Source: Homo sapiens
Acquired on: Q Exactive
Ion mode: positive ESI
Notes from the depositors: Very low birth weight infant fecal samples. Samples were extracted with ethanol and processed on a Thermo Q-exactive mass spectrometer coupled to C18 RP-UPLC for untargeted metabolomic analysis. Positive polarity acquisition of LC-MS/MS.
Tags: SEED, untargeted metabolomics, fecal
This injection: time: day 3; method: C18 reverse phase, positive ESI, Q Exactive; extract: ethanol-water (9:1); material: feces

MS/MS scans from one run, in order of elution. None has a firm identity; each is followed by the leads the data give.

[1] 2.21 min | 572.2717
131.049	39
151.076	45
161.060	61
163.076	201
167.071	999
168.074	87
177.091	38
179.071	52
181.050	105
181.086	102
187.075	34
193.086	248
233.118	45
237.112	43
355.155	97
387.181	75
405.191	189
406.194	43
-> [M+NH4]+ of C27H38O12; a weak lead is Ssioriside, COc1cc(CC(CO)C(COC2OCC(O)C(O)C2O)Cc2cc(OC)c(O)c(OC)c2)cc(OC)c1O or something close to it. Likely class: Lignan glycosides.
Peak assignments: 151.076: C9H11O2+ | 161.060: C10H9O2+ | 163.076: C10H11O2+ | 167.071: C9H11O3+ | 179.071: C10H11O3+ | 181.050: C9H9O4+ | 181.086: C10H13O3+ | 193.086: C11H13O3+ | 233.118: C14H17O3+ | 237.112: C13H17O4+ | 405.191: C22H29O7+
Ranked candidates for C27H38O12 [M+NH4]+: Ssioriside, COc1cc(CC(CO)C(COC2OCC(O)C(O)C2O)Cc2cc(OC)c(O)c(OC)c2)cc(OC)c1O (69%) | other (31%)

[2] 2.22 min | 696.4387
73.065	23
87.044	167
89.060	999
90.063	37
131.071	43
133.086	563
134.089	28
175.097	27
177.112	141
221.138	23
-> Likely HO-PEG15-OH, OCCOCCOCCOCCOCCOCCOCCOCCOCCOCCOCCOCCOCCOCCOCCO (C30H62O16, [M+NH4]+).
Peak assignments: 87.044: C4H7O2+ | 89.060: C4H9O2+ | 131.071: C6H11O3+ | 133.086: C6H13O3+ | 177.112: C8H17O4+
Ranked candidates for C30H62O16 [M+NH4]+: HO-PEG15-OH, OCCOCCOCCOCCOCCOCCOCCOCCOCCOCCOCCOCCOCCOCCOCCO (89%) | other (11%)

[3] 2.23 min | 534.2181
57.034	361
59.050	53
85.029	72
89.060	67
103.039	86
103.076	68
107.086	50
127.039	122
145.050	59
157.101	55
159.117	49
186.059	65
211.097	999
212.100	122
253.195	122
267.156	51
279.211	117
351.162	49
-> C23H36NO13+; most likely C23H32O13 as [M+NH4]+. No structure assigned.
Peak assignments: 57.034: C3H5O+ | 59.050: C3H7O+ | 85.029: C4H5O2+ | 89.060: C4H9O2+ | 103.039: C4H7O3+ | 103.076: C5H11O2+ | 107.086: C8H11+ | 127.039: C6H7O3+ | 145.050: C6H9O4+ | 157.101: C12H13+ | 159.117: C12H15+ | 211.097: C11H15O4+ | 253.195: C19H25+ | 279.211: C21H27+

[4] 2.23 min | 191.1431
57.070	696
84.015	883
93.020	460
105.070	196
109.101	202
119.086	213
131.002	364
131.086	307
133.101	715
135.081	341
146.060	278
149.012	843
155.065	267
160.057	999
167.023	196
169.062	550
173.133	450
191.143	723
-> Composition C13H19O+; not identified further. Some main peaks are unassigned, so the spectrum may be mixed.

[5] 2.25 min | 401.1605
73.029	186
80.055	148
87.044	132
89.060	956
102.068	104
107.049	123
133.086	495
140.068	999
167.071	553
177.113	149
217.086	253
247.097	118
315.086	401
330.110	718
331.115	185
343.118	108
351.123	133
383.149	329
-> Likely calcium adduct ion: CaC16H29N2O7+.

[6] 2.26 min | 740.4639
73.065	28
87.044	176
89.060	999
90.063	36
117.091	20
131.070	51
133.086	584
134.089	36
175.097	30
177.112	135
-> Likely HO-PEG16-OH, OCCOCCOCCOCCOCCOCCOCCOCCOCCOCCOCCOCCOCCOCCOCCOCCO (C32H66O17, [M+NH4]+).
Peak assignments: 87.044: C4H7O2+ | 89.060: C4H9O2+ | 131.070: C6H11O3+ | 133.086: C6H13O3+ | 177.112: C8H17O4+
Ranked candidates for C32H66O17 [M+NH4]+: HO-PEG16-OH, OCCOCCOCCOCCOCCOCCOCCOCCOCCOCCOCCOCCOCCOCCOCCOCCO (84%) | other (16%)

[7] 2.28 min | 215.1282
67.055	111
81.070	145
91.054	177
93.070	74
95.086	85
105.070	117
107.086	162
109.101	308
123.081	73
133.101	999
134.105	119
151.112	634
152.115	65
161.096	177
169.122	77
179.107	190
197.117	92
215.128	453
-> A weak lead: FA 11:2;O2, C11H18O4, [M+H]+.
Peak assignments: 67.055: C5H7+ | 81.070: C6H9+ | 91.054: C7H7+ | 93.070: C7H9+ | 95.086: C7H11+ | 105.070: C8H9+ | 107.086: C8H11+ | 109.101: C8H13+ | 123.081: C8H11O+ (C3H8O3 lost) | 133.101: C10H13+ (CH6O4 lost) | 151.112: C10H15O+ (CH2O2 + H2O lost) | 161.096: C11H13O+ (3 H2O lost) | 169.122: C10H17O2+ (CH2O2 lost) | 179.107: C11H15O2+ (2 H2O lost) | 197.117: C11H17O3+ (H2O lost) | 215.128: C11H19O4+ (precursor)

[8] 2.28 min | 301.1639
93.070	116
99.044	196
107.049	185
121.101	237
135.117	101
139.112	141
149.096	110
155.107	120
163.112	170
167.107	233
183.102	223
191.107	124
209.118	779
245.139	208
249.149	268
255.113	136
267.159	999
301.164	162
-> Composition C15H25O6+; not identified further.
Peak assignments: 93.070: C7H9+ | 99.044: C5H7O2+ | 107.049: C7H7O+ | 121.101: C9H13+ | 135.117: C10H15+ | 139.112: C9H15O+ | 149.096: C10H13O+ | 155.107: C9H15O2+ | 163.112: C11H15O+ | 167.107: C10H15O2+ | 183.102: C10H15O3+ | 191.107: C12H15O2+ | 209.118: C12H17O3+ (C3H8O3 lost) | 245.139: C12H21O5+ (C3H4O lost) | 301.164: C15H25O6+ (precursor)

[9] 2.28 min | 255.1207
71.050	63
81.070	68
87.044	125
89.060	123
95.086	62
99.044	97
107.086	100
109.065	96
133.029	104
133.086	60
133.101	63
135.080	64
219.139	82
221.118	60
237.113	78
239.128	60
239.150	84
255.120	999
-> C11H20NaO5+; most likely C11H20O5 as [M+Na]+. No structure assigned. This ion alone may not settle the call.
Peak assignments: 71.050: C4H7O+ | 81.070: C6H9+ | 87.044: C4H7O2+ | 89.060: C4H9O2+ | 95.086: C7H11+ | 99.044: C5H7O2+ | 107.086: C8H11+ | 109.065: C7H9O+ | 133.086: C6H13O3+ | 133.101: C10H13+ | 135.080: C9H11O+ | 255.120: C11H20NaO5+ (precursor)

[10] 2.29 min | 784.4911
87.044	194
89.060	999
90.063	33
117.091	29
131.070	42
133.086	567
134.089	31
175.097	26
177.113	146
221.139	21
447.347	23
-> Likely HO-PEG17-OH, OCCOCCOCCOCCOCCOCCOCCOCCOCCOCCOCCOCCOCCOCCOCCOCCOCCO (C34H70O18, [M+NH4]+).
Peak assignments: 87.044: C4H7O2+ | 89.060: C4H9O2+ | 131.070: C6H11O3+ | 133.086: C6H13O3+ | 177.113: C8H17O4+
Ranked candidates for C34H70O18 [M+NH4]+: HO-PEG17-OH, OCCOCCOCCOCCOCCOCCOCCOCCOCCOCCOCCOCCOCCOCCOCCOCCOCCO (87%) | other (13%)

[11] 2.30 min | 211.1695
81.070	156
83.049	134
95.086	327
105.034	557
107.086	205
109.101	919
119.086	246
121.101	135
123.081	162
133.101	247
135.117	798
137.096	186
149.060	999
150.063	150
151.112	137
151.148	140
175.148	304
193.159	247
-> C13H23O2+; most likely C13H22O2 as [M+H]+. No structure assigned.
Peak assignments: 81.070: C6H9+ | 83.049: C5H7O+ | 95.086: C7H11+ | 107.086: C8H11+ | 109.101: C8H13+ | 121.101: C9H13+ (C4H10O2 lost) | 123.081: C8H11O+ (C5H12O lost) | 133.101: C10H13+ (C3H10O2 lost) | 135.117: C10H15+ (C3H8O2 lost) | 137.096: C9H13O+ (C4H10O lost) | 151.112: C10H15O+ (C3H8O lost) | 151.148: C11H19+ (C2H4O2 lost) | 175.148: C13H19+ (2 H2O lost) | 193.159: C13H21O+ (H2O lost)

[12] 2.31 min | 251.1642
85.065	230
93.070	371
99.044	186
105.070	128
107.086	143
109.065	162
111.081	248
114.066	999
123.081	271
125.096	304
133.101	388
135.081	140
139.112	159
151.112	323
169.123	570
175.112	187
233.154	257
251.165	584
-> Composition C15H23O3+; not identified further.
Peak assignments: 85.065: C5H9O+ | 93.070: C7H9+ | 99.044: C5H7O2+ | 105.070: C8H9+ | 107.086: C8H11+ | 109.065: C7H9O+ | 111.081: C7H11O+ | 123.081: C8H11O+ | 125.096: C8H13O+ | 133.101: C10H13+ | 135.081: C9H11O+ | 139.112: C9H15O+ | 151.112: C10H15O+ | 169.123: C10H17O2+ (C5H6O lost) | 175.112: C12H15O+ (C3H8O2 lost) | 233.154: C15H21O2+ (H2O lost) | 251.165: C15H23O3+ (precursor)

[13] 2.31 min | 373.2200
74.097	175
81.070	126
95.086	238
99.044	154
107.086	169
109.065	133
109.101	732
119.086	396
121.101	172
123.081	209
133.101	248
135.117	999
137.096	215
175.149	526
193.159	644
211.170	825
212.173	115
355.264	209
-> C19H33O7+; most likely C19H32O7 as [M+H]+. No structure assigned.
Peak assignments: 81.070: C6H9+ | 95.086: C7H11+ | 99.044: C5H7O2+ | 107.086: C8H11+ | 109.065: C7H9O+ | 109.101: C8H13+ | 119.086: C9H11+ | 121.101: C9H13+ | 123.081: C8H11O+ | 133.101: C10H13+ | 135.117: C10H15+ | 137.096: C9H13O+ | 175.149: C13H19+ | 193.159: C13H21O+ | 211.170: C13H23O2+
Ranked candidates for C19H32O7 [M+H]+: CC1=CC(=O)CC(C)(C)C1CCC(C)OC1OC(CO)C(O)C(O)C1O (12%) | other (88%)

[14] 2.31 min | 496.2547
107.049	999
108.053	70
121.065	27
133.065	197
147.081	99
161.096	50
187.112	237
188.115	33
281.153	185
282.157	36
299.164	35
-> [M+NH4]+ of C25H34O9; a weak lead is OCC1OC(OC(CCc2ccc(O)cc2)CC(O)CCc2ccc(O)cc2)C(O)C(O)C1O or something close to it.
Peak assignments: 107.049: C7H7O+ | 133.065: C9H9O+ | 147.081: C10H11O+ | 161.096: C11H13O+ | 187.112: C13H15O+
Ranked candidates for C25H34O9 [M+NH4]+: OCC1OC(OC(CCc2ccc(O)cc2)CC(O)CCc2ccc(O)cc2)C(O)C(O)C1O (52%) | OCC1OC(OC(CCc2ccc(O)cc2)C(O)CCCc2ccc(O)cc2)C(O)C(O)C1O (6%) | other (42%)

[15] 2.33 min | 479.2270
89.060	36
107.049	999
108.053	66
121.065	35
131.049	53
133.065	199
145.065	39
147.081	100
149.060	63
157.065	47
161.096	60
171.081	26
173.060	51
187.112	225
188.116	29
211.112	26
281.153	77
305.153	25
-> [M+H]+ of C25H34O9; a weak lead is OCC1OC(OC(CCc2ccc(O)cc2)CC(O)CCc2ccc(O)cc2)C(O)C(O)C1O or something close to it.
Peak assignments: 107.049: C7H7O+ | 131.049: C9H7O+ | 133.065: C9H9O+ | 147.081: C10H11O+ | 149.060: C9H9O2+ | 157.065: C11H9O+ | 161.096: C11H13O+ | 173.060: C11H9O2+ | 187.112: C13H15O+ | 281.153: C19H21O2+
Ranked candidates for C25H34O9 [M+H]+: OCC1OC(OC(CCc2ccc(O)cc2)CC(O)CCc2ccc(O)cc2)C(O)C(O)C1O (24%) | other (76%)

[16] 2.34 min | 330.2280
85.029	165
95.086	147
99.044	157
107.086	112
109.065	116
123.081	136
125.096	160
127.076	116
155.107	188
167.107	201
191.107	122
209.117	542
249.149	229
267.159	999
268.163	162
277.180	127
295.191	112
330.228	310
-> C17H32NO5+; most likely C17H28O5 as [M+NH4]+. No structure assigned.
Peak assignments: 85.029: C4H5O2+ | 95.086: C7H11+ | 99.044: C5H7O2+ | 107.086: C8H11+ | 109.065: C7H9O+ | 123.081: C8H11O+ | 125.096: C8H13O+ | 127.076: C7H11O2+ | 155.107: C9H15O2+ | 167.107: C10H15O2+ | 249.149: C15H21O3+ (C2H11NO2 lost) | 267.159: C15H23O4+ (C2H9NO lost) | 277.180: C17H25O3+ (2 H2O + NH3 lost) | 295.191: C17H27O4+ (H2O + NH3 lost) | 330.228: C17H32NO5+ (precursor)
Ranked candidates for C17H28O5 [M+NH4]+: Arteether, CCOC1OC2OC3(C)CCC4C(C)CCC(C1C)C24OO3 (22%) | other (78%)

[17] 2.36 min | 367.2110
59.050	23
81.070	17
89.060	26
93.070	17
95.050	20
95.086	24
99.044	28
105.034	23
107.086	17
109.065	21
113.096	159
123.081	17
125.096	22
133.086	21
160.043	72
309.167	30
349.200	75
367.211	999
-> C20H31O6+; most likely C20H30O6 as [M+H]+. No structure assigned. This scan alone may not settle the call.
Peak assignments: 59.050: C3H7O+ | 81.070: C6H9+ | 89.060: C4H9O2+ | 93.070: C7H9+ | 95.050: C6H7O+ | 95.086: C7H11+ | 99.044: C5H7O2+ | 105.034: C7H5O+ | 107.086: C8H11+ | 109.065: C7H9O+ | 113.096: C7H13O+ | 123.081: C8H11O+ | 125.096: C8H13O+ | 133.086: C6H13O3+ | 349.200: C20H29O5+ (H2O lost) | 367.211: C20H31O6+ (precursor)

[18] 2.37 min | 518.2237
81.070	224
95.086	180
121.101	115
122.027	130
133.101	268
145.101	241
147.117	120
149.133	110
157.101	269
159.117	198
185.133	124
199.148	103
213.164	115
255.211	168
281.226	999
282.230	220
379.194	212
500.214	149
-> Best ion formula, uncertain: C24H40NO7S2+.
Peak assignments: 81.070: C6H9+ | 95.086: C7H11+ | 121.101: C9H13+ | 122.027: C3H8NO2S+ | 133.101: C10H13+ | 145.101: C11H13+ | 147.117: C11H15+ | 149.133: C11H17+ | 157.101: C12H13+ | 159.117: C12H15+ | 185.133: C14H17+ | 199.148: C15H19+ | 213.164: C16H21+ | 255.211: C19H27+ | 281.226: C21H29+ | 379.194: C21H31O4S+ | 500.214: C24H38NO6S2+ (H2O lost)

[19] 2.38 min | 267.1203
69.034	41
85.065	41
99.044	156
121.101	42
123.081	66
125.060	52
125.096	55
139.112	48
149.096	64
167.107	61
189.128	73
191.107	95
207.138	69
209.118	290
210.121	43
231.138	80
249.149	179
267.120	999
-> C12H20NaO5+; most likely C12H20O5 as [M+Na]+. No structure assigned.
Peak assignments: 69.034: C4H5O+ | 85.065: C5H9O+ | 99.044: C5H7O2+ | 121.101: C9H13+ | 123.081: C8H11O+ | 125.060: C7H9O2+ | 125.096: C8H13O+ | 139.112: C9H15O+ | 149.096: C10H13O+ | 167.107: C10H15O2+ | 191.107: C12H15O2+ (H5NaO3 lost) | 209.118: C12H17O3+ (H3NaO2 lost) | 267.120: C12H20NaO5+ (precursor)

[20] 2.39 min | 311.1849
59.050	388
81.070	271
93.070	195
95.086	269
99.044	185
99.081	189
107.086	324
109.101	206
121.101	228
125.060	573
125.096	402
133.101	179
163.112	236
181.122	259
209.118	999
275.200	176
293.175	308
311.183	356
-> C17H27O5+; most likely C17H26O5 as [M+H]+. No structure assigned. This scan alone may not settle the call.
Peak assignments: 59.050: C3H7O+ | 81.070: C6H9+ | 93.070: C7H9+ | 95.086: C7H11+ | 99.044: C5H7O2+ | 99.081: C6H11O+ | 107.086: C8H11+ | 109.101: C8H13+ | 121.101: C9H13+ | 125.060: C7H9O2+ | 125.096: C8H13O+ | 133.101: C10H13+ | 163.112: C11H15O+ | 181.122: C11H17O2+ | 209.118: C12H17O3+ | 293.175: C17H25O4+ (H2O lost) | 311.183: C17H27O5+ (precursor)

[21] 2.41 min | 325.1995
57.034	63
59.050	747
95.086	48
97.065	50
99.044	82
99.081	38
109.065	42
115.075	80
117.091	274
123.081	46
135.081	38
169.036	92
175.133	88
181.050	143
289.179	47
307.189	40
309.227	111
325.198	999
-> Formula candidates: C18H29O5+, score 0.75. If C18H29O5+: peaks explained: 307.189 C18H27O4+, 289.179 C18H25O3+, 181.050 C9H9O4+, 175.133 C9H19O3+, 135.081 C9H11O+, 123.081 C8H11O+, 117.091 C6H13O2+, 115.075 C6H11O2+, 109.065 C7H9O+, 99.081 C6H11O+, 99.044 C5H7O2+, 97.065 C6H9O+, 95.086 C7H11+, 59.050 C3H7O+, 57.034 C3H5O+. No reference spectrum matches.

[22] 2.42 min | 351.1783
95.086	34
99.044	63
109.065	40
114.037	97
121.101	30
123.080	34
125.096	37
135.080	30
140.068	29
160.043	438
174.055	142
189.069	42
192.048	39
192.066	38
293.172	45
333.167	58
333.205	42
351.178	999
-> Best ion formula, uncertain: C17H28NaO6+. This scan alone may not settle the call.

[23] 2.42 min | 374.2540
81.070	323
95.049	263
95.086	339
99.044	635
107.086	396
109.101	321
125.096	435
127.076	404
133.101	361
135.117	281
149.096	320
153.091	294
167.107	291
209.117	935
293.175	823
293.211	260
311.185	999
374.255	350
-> C19H36NO6+; most likely C19H32O6 as [M+NH4]+. No structure assigned.
Peak assignments: 81.070: C6H9+ | 95.049: C6H7O+ | 95.086: C7H11+ | 99.044: C5H7O2+ | 107.086: C8H11+ | 109.101: C8H13+ | 125.096: C8H13O+ | 127.076: C7H11O2+ | 133.101: C10H13+ | 135.117: C10H15+ | 149.096: C10H13O+ | 153.091: C9H13O2+ | 167.107: C10H15O2+ | 293.175: C17H25O4+ (C2H11NO2 lost) | 293.211: C18H29O3+ (CH7NO3 lost) | 311.185: C17H27O5+ (C2H9NO lost) | 374.255: C19H36NO6+ (precursor)

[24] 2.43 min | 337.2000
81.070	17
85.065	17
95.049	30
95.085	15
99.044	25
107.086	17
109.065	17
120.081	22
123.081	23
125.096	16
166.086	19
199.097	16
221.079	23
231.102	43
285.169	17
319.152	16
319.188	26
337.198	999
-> Mass differences fit H2O to 319.188. Fragments with one fitting formula: 123.081 C8H11O+, 120.081 C8H10N+, 107.086 C8H11+, 95.085 C7H11+, 81.070 C6H9+. No confident formula. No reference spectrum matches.

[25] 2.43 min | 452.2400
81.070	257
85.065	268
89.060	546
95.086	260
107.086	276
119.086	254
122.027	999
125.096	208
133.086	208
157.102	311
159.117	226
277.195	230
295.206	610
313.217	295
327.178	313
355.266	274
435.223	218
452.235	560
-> Fragments with one fitting formula: 159.117 C12H15+, 157.102 C12H13+, 119.086 C9H11+, 107.086 C8H11+, 95.086 C7H11+, 89.060 C4H9O2+, 81.070 C6H9+. No confident formula. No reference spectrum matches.
